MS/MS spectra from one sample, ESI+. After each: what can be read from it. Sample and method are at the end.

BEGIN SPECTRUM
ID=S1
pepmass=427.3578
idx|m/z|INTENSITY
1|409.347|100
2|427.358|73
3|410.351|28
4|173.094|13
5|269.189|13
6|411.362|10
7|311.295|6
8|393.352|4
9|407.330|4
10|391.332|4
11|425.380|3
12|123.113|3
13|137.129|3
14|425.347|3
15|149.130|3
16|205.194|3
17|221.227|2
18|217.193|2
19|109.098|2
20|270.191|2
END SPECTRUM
Mass differences fit H2O to 409.347. Ion formula C29H47O2+; adduct and structure open. A better scan would help confirm this. Eluted at 6.2 min.

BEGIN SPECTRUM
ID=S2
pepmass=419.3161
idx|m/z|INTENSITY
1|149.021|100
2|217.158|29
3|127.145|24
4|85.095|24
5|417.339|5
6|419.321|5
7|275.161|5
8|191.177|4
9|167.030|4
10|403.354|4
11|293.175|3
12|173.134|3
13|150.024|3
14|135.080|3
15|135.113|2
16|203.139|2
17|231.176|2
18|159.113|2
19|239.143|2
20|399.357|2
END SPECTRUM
Main product ions: 275.161 C17H23O3+, 217.158 C15H21O+, 191.177 C14H23+. C26H43O4+; most likely C26H42O4 as [M+H]+. No structure assigned. Some main peaks are unassigned, so the spectrum may be mixed. Eluted at 6.2 min.

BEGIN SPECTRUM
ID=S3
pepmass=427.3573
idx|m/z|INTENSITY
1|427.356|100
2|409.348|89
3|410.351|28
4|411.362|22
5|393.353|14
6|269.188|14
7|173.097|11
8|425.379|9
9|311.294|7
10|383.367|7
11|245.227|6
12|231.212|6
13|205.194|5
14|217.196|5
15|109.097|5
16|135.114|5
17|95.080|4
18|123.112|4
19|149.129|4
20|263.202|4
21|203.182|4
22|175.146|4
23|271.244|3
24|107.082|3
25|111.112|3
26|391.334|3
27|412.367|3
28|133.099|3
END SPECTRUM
Mass differences fit H2O to 409.348. Ion formula C29H47O2+; adduct and structure open. A better scan would help confirm this. Eluted at 6.2 min.

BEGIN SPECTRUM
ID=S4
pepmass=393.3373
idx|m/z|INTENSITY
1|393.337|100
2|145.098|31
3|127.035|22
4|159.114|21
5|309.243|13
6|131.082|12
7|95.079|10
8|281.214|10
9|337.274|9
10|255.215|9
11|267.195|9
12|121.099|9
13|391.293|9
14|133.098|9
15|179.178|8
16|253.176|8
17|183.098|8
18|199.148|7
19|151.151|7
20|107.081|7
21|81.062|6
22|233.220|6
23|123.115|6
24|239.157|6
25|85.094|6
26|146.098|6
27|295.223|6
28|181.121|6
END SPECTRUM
Mass differences fit C4H8 to 337.274. Eluted at 6.2 min.

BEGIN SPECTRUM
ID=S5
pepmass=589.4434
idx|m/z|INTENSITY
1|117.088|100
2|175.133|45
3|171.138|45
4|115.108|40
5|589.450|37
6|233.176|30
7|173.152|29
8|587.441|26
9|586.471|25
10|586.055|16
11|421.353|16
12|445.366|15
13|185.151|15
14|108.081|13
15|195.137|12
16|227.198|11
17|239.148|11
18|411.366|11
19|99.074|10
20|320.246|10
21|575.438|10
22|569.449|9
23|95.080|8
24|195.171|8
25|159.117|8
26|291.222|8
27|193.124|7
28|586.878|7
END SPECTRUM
Small ions: 108.081 C7H10N+. Eluted at 6.3 min.

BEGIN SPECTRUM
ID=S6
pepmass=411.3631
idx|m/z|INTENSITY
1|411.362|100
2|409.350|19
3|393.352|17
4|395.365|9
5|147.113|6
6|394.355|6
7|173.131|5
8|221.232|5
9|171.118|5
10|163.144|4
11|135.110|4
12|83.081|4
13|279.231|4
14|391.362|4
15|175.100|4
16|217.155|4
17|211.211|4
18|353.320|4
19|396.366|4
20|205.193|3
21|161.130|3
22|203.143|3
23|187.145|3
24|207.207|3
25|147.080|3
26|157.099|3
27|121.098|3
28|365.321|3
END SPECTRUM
Mass differences fit H2O to 393.352, C2H6O to 365.321. Ion formula probably C29H47O+. A better scan would help confirm this. Eluted at 6.3 min.

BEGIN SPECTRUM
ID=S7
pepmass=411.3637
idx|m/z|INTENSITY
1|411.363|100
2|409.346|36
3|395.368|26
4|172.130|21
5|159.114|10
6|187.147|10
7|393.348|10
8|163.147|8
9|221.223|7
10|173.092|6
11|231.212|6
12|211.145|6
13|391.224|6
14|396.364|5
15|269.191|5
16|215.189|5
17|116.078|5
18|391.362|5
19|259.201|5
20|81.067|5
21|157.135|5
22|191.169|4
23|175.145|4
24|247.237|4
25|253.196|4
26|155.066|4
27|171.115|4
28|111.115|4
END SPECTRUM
Ion formula probably C29H47O+. A better scan would help confirm this. Eluted at 6.3 min.

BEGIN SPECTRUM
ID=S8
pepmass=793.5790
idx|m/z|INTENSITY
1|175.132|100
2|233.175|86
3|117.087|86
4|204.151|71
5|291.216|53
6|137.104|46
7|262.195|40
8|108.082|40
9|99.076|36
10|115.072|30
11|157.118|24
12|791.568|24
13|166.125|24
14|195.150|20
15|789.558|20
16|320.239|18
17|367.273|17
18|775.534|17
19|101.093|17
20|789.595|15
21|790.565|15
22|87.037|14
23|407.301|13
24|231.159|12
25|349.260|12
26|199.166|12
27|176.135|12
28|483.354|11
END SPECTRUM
Ion formula probably C44H83NaO8P+. Another ion of the same compound would help confirm this. Eluted at 6.3 min.

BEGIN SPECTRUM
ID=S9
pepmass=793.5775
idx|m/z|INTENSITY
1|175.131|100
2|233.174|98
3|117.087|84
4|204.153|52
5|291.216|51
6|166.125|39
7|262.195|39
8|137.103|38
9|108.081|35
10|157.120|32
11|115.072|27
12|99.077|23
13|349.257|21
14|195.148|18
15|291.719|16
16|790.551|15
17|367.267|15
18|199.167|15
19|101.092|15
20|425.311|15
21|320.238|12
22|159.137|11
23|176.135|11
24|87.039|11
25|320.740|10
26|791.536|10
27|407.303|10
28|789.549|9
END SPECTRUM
Ion formula probably C44H83NaO8P+. Another ion of the same compound would help confirm this. Eluted at 6.3 min.

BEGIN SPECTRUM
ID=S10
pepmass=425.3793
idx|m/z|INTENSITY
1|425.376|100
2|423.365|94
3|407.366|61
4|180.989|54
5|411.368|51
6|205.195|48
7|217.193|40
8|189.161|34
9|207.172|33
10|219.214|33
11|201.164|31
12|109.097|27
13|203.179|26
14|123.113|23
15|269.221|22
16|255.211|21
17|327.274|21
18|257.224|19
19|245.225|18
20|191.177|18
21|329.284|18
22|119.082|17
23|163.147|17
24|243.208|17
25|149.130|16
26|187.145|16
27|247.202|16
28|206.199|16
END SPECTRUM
Mass differences fit H2O to 407.366. Fragment formulas: 407.366 C30H47+, 217.193 C16H25+, 205.195 C15H25+. Ion formula C30H49O+; adduct and structure open. Eluted at 6.3 min.

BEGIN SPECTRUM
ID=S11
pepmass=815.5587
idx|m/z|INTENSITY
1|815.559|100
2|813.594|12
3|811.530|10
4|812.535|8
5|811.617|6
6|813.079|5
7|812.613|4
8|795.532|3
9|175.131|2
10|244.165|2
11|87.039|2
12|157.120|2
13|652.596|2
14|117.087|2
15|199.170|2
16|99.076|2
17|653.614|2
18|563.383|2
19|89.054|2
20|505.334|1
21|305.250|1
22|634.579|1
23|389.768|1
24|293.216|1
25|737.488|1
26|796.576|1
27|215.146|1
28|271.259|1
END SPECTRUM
Ion formula probably C46H81NaO8P+. Another ion of the same compound would help confirm this. Eluted at 6.4 min.

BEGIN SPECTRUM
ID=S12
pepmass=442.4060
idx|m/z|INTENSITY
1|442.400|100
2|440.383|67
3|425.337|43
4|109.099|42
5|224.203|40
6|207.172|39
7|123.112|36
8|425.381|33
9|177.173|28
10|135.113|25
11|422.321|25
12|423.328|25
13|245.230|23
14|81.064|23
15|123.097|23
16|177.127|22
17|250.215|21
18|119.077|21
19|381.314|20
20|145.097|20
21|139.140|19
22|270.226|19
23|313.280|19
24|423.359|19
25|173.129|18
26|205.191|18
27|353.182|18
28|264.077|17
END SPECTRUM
Ion formula probably C30H52NO+. Another ion of the same compound would help confirm this. Some main peaks are unassigned, so the spectrum may be mixed. Eluted at 6.4 min.

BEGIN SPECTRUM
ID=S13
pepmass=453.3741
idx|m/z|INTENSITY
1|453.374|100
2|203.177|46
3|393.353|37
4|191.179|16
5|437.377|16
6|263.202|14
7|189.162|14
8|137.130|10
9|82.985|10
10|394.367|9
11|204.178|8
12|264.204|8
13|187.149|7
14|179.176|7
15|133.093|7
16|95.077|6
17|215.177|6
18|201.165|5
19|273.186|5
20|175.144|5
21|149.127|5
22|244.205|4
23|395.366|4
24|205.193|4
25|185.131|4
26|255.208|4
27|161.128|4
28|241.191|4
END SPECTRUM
Mass differences fit C2H4O2 to 393.353. Peaks explained: 393.353 C29H45+, 203.177 C15H23+, 191.179 C14H23+, 189.162 C14H21+, 187.149 C14H19+, 137.130 C10H17+. C31H49O2+; most likely C31H48O2 as [M+H]+. No structure assigned. Eluted at 6.4 min.
Structure candidates, most likely first: COC(=O)C12CCC(C)(C)CC1C1=CCC3C4(C)CC=CC(C)(C)C4CCC3(C)C1(C)CC2 as [M+H]+ (0.31); COC(=O)C12CCC(C)(C)CC1C1=CCC3C4(C)CCC(C)C(C)=C4CCC3(C)C1(C)CC2 as [M+H]+ (0.14); COC(=O)C12CCC(C)(C)CC1C1=CCC3C4(C)CCC(O)C(C)(C)C4CCC3(C)C1(C)CC2 as [M+H-H2O]+ (0.09); COC(=O)C12CCC(C)(C)CC1C1=CCC3C4(C)CCC(C)=C(C)C4CCC3(C)C1(C)CC2 as [M+H]+ (0.05); something else (0.41)

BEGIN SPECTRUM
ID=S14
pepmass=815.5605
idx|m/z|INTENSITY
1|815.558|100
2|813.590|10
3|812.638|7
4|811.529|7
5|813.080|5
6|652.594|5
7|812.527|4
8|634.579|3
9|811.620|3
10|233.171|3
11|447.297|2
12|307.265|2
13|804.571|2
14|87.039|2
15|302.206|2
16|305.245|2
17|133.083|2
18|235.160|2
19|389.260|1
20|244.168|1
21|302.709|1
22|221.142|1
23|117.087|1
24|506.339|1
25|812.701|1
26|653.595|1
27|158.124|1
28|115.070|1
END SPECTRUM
Ion formula probably C46H81NaO8P+. Another ion of the same compound would help confirm this. Eluted at 6.4 min.

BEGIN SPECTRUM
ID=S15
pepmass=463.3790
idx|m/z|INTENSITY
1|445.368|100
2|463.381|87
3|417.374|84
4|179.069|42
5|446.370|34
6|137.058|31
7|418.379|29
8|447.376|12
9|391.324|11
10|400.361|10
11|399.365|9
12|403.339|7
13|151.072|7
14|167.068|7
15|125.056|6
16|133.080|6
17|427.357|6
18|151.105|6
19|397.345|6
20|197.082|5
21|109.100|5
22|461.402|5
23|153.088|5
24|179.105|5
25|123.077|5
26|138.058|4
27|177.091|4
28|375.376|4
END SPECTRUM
Mass differences fit H2O to 445.368, CH2O2 to 417.374. Assigned ions: 445.368 C29H49O3+, 417.374 C28H49O2+. Ion formula probably C29H51O4+. Eluted at 6.4 min.
Structure candidates for C29H50O4 [M+H]+, most likely first: Alpha-Tocospiro A, CC(=O)C1(O)C(C)=C(C)C(=O)C12CCC(C)(CCCC(C)CCCC(C)CCCC(C)C)O2 (0.14); CC1=C(C)C2(OO)OC(C)(CCCC(C)CCCC(C)CCCC(C)C)CCC2=C(C)C1=O (0.04); CC(=O)C12OC(C)(CCCC(C)CCCC(C)CCCC(C)C)CCC1(O)C(=O)C(C)=C2C (0.04); something else (0.78)

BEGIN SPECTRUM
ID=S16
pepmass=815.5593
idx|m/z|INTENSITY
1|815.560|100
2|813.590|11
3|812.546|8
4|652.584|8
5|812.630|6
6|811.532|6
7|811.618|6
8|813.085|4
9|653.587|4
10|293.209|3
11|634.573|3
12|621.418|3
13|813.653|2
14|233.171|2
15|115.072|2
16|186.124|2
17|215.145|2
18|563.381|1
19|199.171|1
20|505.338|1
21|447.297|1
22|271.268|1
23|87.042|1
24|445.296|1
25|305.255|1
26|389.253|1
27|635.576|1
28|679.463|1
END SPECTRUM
Ion formula probably C46H81NaO8P+. Another ion of the same compound would help confirm this. Eluted at 6.4 min.

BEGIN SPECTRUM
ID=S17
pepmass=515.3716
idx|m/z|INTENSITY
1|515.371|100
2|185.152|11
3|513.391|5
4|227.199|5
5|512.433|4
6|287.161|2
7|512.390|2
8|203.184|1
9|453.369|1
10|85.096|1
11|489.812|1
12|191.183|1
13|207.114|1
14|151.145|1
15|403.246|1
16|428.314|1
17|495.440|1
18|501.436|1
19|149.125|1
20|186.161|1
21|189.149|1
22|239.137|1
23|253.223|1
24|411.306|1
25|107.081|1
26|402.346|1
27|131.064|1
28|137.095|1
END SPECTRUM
C30H52NaO5+; most likely C30H52O5 as [M+Na]+. No structure assigned. Another ion of the same compound would help confirm this. Eluted at 6.4 min.

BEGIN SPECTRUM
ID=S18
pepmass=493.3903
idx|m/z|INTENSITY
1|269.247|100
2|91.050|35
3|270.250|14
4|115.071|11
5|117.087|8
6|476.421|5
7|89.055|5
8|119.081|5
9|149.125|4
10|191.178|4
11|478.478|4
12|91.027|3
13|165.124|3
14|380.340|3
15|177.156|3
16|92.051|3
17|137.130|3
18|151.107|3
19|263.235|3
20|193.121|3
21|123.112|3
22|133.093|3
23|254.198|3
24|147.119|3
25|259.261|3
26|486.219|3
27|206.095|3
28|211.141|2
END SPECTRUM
C30H53O5+; most likely C30H52O5 as [M+H]+. No structure assigned. Eluted at 6.4 min.
Structure candidates for C30H52O5 [M+H]+, most likely first: 2-[2-(2-phenylmethoxypropoxy)propoxy]propyl tetradecanoate, CCCCCCCCCCCCCC(=O)OCC(C)OCC(C)OCC(C)OCc1ccccc1 (0.48); something else (0.52)

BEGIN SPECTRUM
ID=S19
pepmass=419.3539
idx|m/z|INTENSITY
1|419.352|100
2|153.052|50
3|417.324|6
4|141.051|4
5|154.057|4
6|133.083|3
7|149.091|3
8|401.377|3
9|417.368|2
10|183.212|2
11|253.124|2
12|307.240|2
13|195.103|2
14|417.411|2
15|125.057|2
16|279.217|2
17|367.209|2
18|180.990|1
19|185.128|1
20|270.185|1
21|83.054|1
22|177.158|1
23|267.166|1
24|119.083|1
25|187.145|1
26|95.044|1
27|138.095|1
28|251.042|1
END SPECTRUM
Ion formula probably C27H47O3+. A better scan would help confirm this. Eluted at 6.4 min.

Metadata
Source: Homo sapiens
MS platform: maXis
Clinical group: healthy
Material: skin
Study: DrugMetabolism
